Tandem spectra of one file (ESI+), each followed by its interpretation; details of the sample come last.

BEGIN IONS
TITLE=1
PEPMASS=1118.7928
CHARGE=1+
252.2692 158 C17H34N+
264.2687 999 C18H34N+
265.2720 166
282.2795 162 C18H36NO+
368.3893 38
616.6402 44 C42H82NO+
END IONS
[M+H-H2O]+ of C60H113NO18; a weak lead is CCCCCCCCCCCCCC=CC(O)C(COC1OC(CO)C(OC2OC(CO)C(OC3OC(CO)C(O)C(O)C3O)C(O)C2O)C(O)C1O)NC(=O)CCCCCCCCCCCCCCCCCCCCCCC or something close to it. Likely class: Sphingolipids. Retention time: 61.6 min.
Candidates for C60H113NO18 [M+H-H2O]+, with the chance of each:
- 0.25 CCCCCCCCCCCCCC=CC(O)C(COC1OC(CO)C(OC2OC(CO)C(OC3OC(CO)C(O)C(O)C3O)C(O)C2O)C(O)C1O)NC(=O)CCCCCCCCCCCCCCCCCCCCCCC
- 0.07 CCCCCCCCCCCCCC=CC(O)C(COC1OC(CO)C(O)C(OC2OC(CO)C(O)C(O)C2O)C1OC1OC(CO)C(O)C(O)C1O)NC(=O)CCCCCCCCCCCCCCCCCCCCCCC
- 0.06 CCCCCCCCCCCCCC=CC(O)C(COC1OC(COC2OC(CO)C(OC3OC(CO)C(O)C(O)C3O)C(O)C2O)C(O)C(O)C1O)NC(=O)CCCCCCCCCCCCCCCCCCCCCCC
- 0.06 iGb3Cer d18:1/24:0, CCCCCCCCCCCCCC=CC(O)C(COC1OC(CO)C(OC2OC(CO)C(O)C(OC3OC(CO)C(O)C(O)C3O)C2O)C(O)C1O)NC(=O)CCCCCCCCCCCCCCCCCCCCCCC
- 0.56 not listed

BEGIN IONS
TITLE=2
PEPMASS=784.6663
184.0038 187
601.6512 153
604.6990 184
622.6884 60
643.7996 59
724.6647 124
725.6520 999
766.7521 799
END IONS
A weak lead: HexCer 40:0;O3, C46H91NO9, [M+H-H2O]+. Retention time: 61.2 min.

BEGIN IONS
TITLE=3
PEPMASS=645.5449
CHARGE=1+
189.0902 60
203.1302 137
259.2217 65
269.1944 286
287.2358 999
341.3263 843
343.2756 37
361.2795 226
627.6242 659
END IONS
Tentative composition C41H73O5+. Some main peaks are unassigned, so the spectrum may be mixed. Retention time: 61.7 min.

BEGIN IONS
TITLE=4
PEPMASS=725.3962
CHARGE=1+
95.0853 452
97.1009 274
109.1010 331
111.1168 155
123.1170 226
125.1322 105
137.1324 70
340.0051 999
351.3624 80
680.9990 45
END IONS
By mass alone: 137.1324 C10H17+, 125.1322 C9H17+, 123.1170 C9H15+, 111.1168 C8H15+, 109.1010 C8H13+, 97.1009 C7H13+, 95.0853 C7H11+. Retention time: 62.2 min.

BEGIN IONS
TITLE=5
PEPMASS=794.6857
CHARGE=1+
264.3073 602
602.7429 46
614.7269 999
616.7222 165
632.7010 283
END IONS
Ion formula C48H92NO7+; adduct and structure open. A better scan would help confirm this. Some main peaks are unassigned, so the spectrum may be mixed. Retention time: 63.4 min.

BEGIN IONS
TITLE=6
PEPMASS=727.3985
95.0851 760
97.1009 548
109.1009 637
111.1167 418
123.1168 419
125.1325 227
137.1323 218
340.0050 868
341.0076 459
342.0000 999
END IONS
By mass alone: 137.1323 C10H17+, 125.1325 C9H17+, 123.1168 C9H15+, 111.1167 C8H15+, 109.1009 C8H13+, 97.1009 C7H13+, 95.0851 C7H11+. Retention time: 62.0 min.

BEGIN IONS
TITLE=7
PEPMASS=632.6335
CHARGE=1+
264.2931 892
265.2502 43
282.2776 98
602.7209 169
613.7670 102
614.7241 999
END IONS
Ion formula C42H82NO2+; adduct and structure open. A better scan would help confirm this. Some main peaks are unassigned, so the spectrum may be mixed. Retention time: 63.5 min.

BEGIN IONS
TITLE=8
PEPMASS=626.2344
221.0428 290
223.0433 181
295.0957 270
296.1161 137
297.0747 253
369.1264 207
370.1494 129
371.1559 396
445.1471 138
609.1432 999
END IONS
Reads as siloxane background ion. A better scan would help confirm this. Retention time: 61.8 min.

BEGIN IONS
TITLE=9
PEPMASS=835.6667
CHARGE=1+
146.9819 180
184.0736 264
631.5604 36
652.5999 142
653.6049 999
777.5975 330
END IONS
Ion formula C47H93N2NaO6P+; adduct and structure open. Retention time: 63.7 min.

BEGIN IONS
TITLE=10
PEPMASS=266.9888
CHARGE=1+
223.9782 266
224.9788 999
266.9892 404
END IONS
Reads as inorganic or metal-containing ion. Retention time: 62.8 min.

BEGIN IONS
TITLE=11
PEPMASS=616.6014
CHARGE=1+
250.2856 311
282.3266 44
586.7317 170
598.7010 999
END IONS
Ion formula C41H78NO2+; adduct and structure open. A better scan would help confirm this. Some main peaks are unassigned, so the spectrum may be mixed. Retention time: 62.8 min.

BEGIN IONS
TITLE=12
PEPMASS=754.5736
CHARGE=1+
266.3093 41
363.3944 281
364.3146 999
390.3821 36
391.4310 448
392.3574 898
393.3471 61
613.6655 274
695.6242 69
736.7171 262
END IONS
Ion formula C43H81NO7P+; adduct and structure open. A better scan would help confirm this. Retention time: 60.0 min.

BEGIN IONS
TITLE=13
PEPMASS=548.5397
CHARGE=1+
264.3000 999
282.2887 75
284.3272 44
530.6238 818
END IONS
Ion formula C36H70NO2+; adduct and structure open. A better scan would help confirm this. Some main peaks are unassigned, so the spectrum may be mixed. Retention time: 58.7 min.

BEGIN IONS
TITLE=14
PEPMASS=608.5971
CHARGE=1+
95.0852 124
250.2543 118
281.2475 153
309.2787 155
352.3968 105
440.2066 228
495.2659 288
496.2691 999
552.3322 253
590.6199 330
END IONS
Tentative composition C39H78NO3+. Retention time: 63.0 min.

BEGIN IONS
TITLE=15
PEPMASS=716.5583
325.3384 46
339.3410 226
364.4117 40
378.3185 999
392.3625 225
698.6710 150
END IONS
Ion formula C40H79NO7P+; adduct and structure open. A better scan would help confirm this. Retention time: 60.0 min.

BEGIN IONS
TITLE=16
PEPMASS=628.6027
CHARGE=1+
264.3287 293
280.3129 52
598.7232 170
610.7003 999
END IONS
Reads as inorganic or metal-containing ion. Retention time: 62.1 min.

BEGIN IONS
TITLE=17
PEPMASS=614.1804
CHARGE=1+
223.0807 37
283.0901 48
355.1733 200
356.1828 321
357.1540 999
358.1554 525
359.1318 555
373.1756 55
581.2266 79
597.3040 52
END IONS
Formula candidates: C29H32N3O10S+ (score 0.10, explains 84%). Retention time: 58.5 min.

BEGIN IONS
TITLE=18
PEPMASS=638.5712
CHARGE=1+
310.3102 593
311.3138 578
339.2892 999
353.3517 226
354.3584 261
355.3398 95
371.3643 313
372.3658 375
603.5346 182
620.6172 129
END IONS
Tentative composition C39H76NO5+. Retention time: 61.5 min.

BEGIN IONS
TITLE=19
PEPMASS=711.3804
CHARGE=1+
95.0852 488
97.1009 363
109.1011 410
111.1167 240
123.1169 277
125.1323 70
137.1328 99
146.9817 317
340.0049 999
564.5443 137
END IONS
By mass alone: 137.1328 C10H17+, 125.1323 C9H17+, 123.1169 C9H15+, 111.1167 C8H15+, 109.1011 C8H13+, 97.1009 C7H13+, 95.0852 C7H11+. Retention time: 60.8 min.

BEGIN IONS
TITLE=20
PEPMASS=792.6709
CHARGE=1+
184.0736 55
252.2690 123 C17H34N+
264.2686 999 C18H34N+
265.2721 64
282.2794 120 C18H36NO+
614.6238 49 C42H80NO+
END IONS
Likely the lipid HexCer 42:2;O2 (C48H91NO8, [M+H-H2O]+). Retention time: 61.2 min.

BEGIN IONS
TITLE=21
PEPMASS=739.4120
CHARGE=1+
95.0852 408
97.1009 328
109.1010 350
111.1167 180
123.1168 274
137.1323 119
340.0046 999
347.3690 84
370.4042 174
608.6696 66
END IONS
By mass alone: 137.1323 C10H17+, 123.1168 C9H15+, 111.1167 C8H15+, 109.1010 C8H13+, 97.1009 C7H13+, 95.0852 C7H11+. Retention time: 63.2 min.

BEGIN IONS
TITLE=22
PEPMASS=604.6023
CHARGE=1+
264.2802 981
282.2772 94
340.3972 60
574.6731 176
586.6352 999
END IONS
Ion formula C40H78NO2+; adduct and structure open. A better scan would help confirm this. Some main peaks are unassigned, so the spectrum may be mixed. Retention time: 63.8 min.

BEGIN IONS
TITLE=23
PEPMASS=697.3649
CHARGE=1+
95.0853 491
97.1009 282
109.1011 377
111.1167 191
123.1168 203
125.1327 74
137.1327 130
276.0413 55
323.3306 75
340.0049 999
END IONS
By mass alone: 137.1327 C10H17+, 125.1327 C9H17+, 123.1168 C9H15+, 111.1167 C8H15+, 109.1011 C8H13+, 97.1009 C7H13+, 95.0853 C7H11+. Retention time: 59.1 min.

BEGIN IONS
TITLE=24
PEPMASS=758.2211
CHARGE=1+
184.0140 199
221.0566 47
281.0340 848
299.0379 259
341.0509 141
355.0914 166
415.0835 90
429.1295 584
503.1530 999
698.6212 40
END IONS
Reads as siloxane background ion. A better scan would help confirm this. Retention time: 63.4 min.

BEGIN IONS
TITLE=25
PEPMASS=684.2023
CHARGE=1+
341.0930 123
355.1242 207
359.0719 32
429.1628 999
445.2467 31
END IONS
Reads as siloxane background ion. A better scan would help confirm this. Retention time: 61.1 min.

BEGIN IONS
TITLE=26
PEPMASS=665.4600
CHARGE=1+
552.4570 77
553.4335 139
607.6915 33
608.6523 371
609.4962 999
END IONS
Tentative composition C42H64O4P+. The selected precursor is its M+2 isotope peak. Retention time: 58.6 min.

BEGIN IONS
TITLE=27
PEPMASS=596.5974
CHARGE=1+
238.2531 185 C16H32N+
256.2635 360 C16H34NO+
266.2844 39
274.2745 70 C16H36NO2+
284.2948 76 C18H38NO+
312.3261 43 C20H42NO+
340.3574 196 C22H46NO+
560.5756 73 C38H74NO+
578.5864 999 C38H76NO2+
END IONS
Likely the lipid Cer 38:0;O2 (C38H77NO3, [M+H]+). Retention time: 62.6 min.

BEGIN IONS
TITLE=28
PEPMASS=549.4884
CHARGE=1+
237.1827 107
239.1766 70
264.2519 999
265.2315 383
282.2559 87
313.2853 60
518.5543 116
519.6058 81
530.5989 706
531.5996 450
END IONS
Tentative composition C35H65O4+. A better scan would help confirm this. Some main peaks are unassigned, so the spectrum may be mixed. Retention time: 58.5 min.

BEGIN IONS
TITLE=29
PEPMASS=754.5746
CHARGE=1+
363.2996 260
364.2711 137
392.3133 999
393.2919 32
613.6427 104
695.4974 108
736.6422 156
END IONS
Tentative composition C43H81NO7P+. Retention time: 61.1 min.

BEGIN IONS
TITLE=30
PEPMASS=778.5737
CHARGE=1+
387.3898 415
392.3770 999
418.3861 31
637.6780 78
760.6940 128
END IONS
Ion formula C45H81NO7P+; adduct and structure open. A better scan would help confirm this. Some main peaks are unassigned, so the spectrum may be mixed. Retention time: 59.0 min.

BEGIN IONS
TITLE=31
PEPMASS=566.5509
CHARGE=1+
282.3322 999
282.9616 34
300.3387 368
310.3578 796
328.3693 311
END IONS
Ion formula C36H72NO3+; adduct and structure open. A better scan would help confirm this. Some main peaks are unassigned, so the spectrum may be mixed. Retention time: 61.6 min.

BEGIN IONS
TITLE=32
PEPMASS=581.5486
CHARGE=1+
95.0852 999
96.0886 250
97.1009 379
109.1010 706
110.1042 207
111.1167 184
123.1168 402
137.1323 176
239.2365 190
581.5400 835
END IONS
Formula candidates: C37H73O4+ (score 0.35, explains 64%). By mass alone: 137.1323 C10H17+, 123.1168 C9H15+, 111.1167 C8H15+, 109.1010 C8H13+, 97.1009 C7H13+, 95.0852 C7H11+. Retention time: 63.5 min.

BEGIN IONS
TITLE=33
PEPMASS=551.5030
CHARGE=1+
95.0853 999 C7H11+
97.1009 278 C7H13+
109.1011 681 C8H13+
111.1168 78 C8H15+
123.1169 312 C9H15+
137.1326 135 C10H17+
221.2264 52 C16H29+
239.2371 169 C16H31O+
439.2034 52
551.5038 367 C35H67O4+ precursor
END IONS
Ion formula C35H67O4+; adduct and structure open. Retention time: 61.0 min.

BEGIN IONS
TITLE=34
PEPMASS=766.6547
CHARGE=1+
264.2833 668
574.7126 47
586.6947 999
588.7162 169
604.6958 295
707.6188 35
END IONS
Ion formula C46H88NO7+; adduct and structure open. A better scan would help confirm this. Some main peaks are unassigned, so the spectrum may be mixed. Retention time: 61.3 min.

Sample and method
Sample origin: Homo sapiens
Mass spectrometer: LTQ Orbitrap Velos
Time: 36 h
Treatment: mock infection (no virus)
Material: primary lung fibroblasts
Method: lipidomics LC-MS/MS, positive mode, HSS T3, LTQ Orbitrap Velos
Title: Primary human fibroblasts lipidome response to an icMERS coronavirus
